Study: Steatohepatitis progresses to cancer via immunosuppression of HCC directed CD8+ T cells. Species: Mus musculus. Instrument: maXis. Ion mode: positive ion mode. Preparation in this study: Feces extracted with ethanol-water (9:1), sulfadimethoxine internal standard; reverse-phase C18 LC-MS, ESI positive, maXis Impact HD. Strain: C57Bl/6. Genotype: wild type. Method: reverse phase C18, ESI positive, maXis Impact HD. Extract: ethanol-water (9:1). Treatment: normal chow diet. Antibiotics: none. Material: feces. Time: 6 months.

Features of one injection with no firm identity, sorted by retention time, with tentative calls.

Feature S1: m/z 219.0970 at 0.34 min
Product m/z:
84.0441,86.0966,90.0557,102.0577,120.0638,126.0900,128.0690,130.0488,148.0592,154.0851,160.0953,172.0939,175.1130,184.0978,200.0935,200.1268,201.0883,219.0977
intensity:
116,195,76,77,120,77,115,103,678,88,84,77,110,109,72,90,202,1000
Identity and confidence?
Ion formula probably C8H15N2O5+.

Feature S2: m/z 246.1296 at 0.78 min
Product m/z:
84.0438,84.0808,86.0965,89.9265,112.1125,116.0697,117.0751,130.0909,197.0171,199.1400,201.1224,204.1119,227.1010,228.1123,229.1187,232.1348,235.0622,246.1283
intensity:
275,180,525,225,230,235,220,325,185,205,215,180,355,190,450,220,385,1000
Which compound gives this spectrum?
Fragments with one fitting formula: 86.0965 C5H12N+, 84.0808 C5H10N+.

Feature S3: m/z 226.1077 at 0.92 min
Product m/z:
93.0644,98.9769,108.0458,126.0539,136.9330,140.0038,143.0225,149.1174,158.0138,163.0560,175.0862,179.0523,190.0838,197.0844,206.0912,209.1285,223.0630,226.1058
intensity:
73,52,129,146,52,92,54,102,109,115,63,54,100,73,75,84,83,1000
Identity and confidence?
Ion formula probably C11H16NO4+. The call may need more than this one scan.
